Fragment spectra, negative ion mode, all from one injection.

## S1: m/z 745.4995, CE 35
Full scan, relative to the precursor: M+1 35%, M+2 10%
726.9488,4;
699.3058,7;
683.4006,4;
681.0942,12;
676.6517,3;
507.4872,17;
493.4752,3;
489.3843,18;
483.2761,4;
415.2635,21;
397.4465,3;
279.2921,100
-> Unassigned. Observed at 76.6 min.

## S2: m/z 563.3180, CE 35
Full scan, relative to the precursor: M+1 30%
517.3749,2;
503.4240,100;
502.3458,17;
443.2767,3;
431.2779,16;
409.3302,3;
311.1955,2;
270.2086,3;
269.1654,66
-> Best ion formula, uncertain: C27H49NO9P-. What was isolated is the M+1 isotope of that ion. Observed at 77.9 min.

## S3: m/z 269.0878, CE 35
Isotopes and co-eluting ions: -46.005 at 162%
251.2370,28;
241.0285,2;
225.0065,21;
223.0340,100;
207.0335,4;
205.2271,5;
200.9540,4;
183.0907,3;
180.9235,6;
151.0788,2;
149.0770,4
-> Best ion formula, uncertain: C9H17O9-. Another ion of the same compound would help confirm this. Much of the strong signal is not assigned to this ion. Observed at 67.9 min.

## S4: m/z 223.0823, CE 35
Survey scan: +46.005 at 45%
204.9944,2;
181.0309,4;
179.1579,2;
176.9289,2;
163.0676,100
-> Best ion formula, uncertain: C8H15O7-. A better scan would help confirm this. Much of the strong signal is not assigned to this ion. Observed at 74.3 min.

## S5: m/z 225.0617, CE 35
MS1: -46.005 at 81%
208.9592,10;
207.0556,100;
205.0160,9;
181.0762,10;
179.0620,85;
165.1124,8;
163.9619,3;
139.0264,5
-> Best ion formula, uncertain: C7H13O8-. Much of the strong signal is not assigned to this ion. Observed at 70.3 min.

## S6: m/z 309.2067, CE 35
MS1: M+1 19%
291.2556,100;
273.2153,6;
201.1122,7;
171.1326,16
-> Composition C18H29O4-; not identified further. A better scan would help confirm this. Much of the strong signal is not assigned to this ion. Observed at 75.0 min.

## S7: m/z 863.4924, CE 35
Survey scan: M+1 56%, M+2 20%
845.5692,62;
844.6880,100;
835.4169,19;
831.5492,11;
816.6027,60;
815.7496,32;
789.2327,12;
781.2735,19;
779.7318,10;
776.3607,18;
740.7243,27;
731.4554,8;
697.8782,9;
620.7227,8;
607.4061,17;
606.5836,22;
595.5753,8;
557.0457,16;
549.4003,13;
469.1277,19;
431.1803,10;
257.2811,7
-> Composition C50H71O12-; not identified further. Another ion of the same compound would help confirm this. Much of the strong signal is not assigned to this ion. Observed at 82.4 min.

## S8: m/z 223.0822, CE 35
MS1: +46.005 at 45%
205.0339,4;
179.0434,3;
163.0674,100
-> Composition C8H15O7-; not identified further. A better scan would help confirm this. Much of the strong signal is not assigned to this ion. Observed at 71.9 min.

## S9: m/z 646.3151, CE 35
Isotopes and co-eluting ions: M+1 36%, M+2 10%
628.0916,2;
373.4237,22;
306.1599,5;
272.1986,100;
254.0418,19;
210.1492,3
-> Unknown. Observed at 70.5 min.

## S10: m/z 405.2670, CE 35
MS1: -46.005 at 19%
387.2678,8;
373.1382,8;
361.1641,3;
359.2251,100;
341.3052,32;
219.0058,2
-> Precursor loses C2H6O to 359.2251. Ranked ion formulas (unconfirmed): C21H41O5S- (score 0.11, explains 46%). Observed at 72.3 min.

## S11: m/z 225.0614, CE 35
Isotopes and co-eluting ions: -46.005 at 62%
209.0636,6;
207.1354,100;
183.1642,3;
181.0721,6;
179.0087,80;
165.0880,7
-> Best ion formula, uncertain: C7H13O8-. A better scan would help confirm this. Much of the strong signal is not assigned to this ion. Observed at 70.7 min.

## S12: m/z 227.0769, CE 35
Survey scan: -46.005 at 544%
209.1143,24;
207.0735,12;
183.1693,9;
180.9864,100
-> Composition C7H15O8-; not identified further. Another ion of the same compound would help confirm this. Much of the strong signal is not assigned to this ion. Observed at 72.0 min.

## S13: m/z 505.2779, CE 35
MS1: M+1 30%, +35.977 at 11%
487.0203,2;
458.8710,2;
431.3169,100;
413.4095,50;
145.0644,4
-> Best ion formula, uncertain: C28H41O8-. A better scan would help confirm this. Much of the strong signal is not assigned to this ion. Observed at 78.1 min.

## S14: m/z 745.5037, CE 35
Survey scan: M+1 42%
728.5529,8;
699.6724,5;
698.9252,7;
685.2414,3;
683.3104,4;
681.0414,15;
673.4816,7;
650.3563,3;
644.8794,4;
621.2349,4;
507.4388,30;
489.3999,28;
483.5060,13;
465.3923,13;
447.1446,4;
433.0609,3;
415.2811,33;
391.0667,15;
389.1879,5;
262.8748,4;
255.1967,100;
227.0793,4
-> Ranked ion formulas (unconfirmed): C39H75N2O7P2- (score 0.17, explains 65%). Observed at 72.5 min.

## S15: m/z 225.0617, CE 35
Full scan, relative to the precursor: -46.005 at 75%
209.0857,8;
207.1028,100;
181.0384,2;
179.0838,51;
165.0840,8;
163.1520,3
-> Composition C7H13O8-; not identified further. A better scan would help confirm this. Much of the strong signal is not assigned to this ion. Observed at 74.2 min.

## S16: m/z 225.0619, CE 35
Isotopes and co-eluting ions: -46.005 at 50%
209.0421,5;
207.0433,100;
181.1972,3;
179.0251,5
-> Composition C7H13O8-; not identified further. A better scan would help confirm this. Much of the strong signal is not assigned to this ion. Observed at 81.6 min.

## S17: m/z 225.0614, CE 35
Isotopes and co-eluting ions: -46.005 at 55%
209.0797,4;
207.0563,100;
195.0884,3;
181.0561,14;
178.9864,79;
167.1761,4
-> Best ion formula, uncertain: C7H13O8-. Much of the strong signal is not assigned to this ion. Observed at 67.6 min.

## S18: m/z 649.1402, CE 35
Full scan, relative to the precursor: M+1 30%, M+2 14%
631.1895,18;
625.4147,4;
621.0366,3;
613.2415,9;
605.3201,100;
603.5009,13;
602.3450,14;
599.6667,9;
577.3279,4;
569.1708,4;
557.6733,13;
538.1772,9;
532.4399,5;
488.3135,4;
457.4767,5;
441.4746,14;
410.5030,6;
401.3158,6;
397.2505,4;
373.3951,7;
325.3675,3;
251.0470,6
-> Best ion formula, uncertain: C29H29O17-. Much of the strong signal is not assigned to this ion. Observed at 83.5 min.

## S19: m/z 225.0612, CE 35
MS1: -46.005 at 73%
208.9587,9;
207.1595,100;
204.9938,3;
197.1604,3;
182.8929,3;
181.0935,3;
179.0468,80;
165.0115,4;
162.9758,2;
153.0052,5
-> Composition C7H13O8-; not identified further. A better scan would help confirm this. Much of the strong signal is not assigned to this ion. Observed at 72.0 min.

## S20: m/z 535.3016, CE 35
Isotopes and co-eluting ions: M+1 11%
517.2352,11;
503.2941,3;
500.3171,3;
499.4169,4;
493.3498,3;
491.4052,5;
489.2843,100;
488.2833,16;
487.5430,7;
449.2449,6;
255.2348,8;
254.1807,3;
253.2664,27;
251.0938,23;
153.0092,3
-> Best ion formula, uncertain: C26H45O11-. What was isolated is the M+2 isotope of that ion. Observed at 77.5 min.

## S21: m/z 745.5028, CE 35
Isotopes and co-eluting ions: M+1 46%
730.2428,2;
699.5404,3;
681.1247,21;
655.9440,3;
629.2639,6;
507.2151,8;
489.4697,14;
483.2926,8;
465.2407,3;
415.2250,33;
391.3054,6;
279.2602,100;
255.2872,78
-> Best ion formula, uncertain: C40H74O10P-. Much of the strong signal is not assigned to this ion. Observed at 76.0 min.

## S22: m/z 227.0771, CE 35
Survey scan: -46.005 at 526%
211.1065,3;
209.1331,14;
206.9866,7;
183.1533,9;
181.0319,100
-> Best ion formula, uncertain: C7H15O8-. A better scan would help confirm this. Much of the strong signal is not assigned to this ion. Observed at 69.2 min.

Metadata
Listed for the study as a whole: Petroselinum crispum, blank sample
Mass spectrometer: LTQ-FT (Thermo Fisher Scientific)
Sample: organism: Petroselinum crispum; tissue: shoot; cultivar: Paramount; treatment: cultivation shelf grown
Data set: LC-MS analysis of parsley
